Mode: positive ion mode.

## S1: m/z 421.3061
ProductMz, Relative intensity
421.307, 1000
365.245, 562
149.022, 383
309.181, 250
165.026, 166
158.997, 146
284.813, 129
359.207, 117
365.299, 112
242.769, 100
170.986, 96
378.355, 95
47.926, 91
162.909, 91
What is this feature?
Tentative composition C22H46O5P+. tR 13.4 min.

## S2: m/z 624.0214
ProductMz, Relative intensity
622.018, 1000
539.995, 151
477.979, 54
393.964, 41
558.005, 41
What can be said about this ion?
Reads as inorganic or metal-containing ion. A better scan would help confirm this. Estimated probability 0.78. tR 13.6 min.

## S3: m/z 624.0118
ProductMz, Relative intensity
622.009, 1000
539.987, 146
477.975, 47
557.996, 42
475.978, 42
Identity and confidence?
Reads as inorganic or metal-containing ion. Estimated probability 0.80. tR 13.6 min.

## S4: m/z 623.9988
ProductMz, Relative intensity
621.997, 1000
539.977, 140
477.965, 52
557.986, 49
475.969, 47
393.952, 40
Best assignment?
Reads as inorganic or metal-containing ion. Estimated probability 0.80. tR 14.1 min.

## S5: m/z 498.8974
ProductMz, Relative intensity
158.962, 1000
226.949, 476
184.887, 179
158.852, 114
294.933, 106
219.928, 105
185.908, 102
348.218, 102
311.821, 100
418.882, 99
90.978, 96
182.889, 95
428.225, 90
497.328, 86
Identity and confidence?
Reads as inorganic or metal-containing ion. A better scan would help confirm this. Estimated probability 0.78. tR 16.2 min.

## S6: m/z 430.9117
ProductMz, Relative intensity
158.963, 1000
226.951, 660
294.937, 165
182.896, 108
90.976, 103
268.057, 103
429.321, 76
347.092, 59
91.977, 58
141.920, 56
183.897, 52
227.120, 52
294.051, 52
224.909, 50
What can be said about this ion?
Reads as inorganic or metal-containing ion. A better scan would help confirm this. Estimated probability 0.76. tR 16.2 min.

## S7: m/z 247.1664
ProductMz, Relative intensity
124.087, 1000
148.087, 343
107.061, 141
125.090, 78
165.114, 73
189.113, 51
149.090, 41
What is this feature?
Tentative composition C12H19N6+. Estimated probability 0.74. tR 16.2 min.
Fragment ions: 189.113 = C10H13N4+; 165.114 = C8H13N4+; 148.087 = C8H10N3+; 124.087 = C6H10N3+; 107.061 = C6H7N2+

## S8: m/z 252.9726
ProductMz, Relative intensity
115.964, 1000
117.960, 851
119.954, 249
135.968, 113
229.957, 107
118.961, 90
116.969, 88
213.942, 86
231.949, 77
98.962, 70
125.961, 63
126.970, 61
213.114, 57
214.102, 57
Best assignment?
Reads as inorganic or metal-containing ion. Estimated probability 0.80. tR 16.3 min.

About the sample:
Mass spectrometer: maXis
Run details: method: aqueous extract, maXis; run type: blank
Dataset: Human dataset
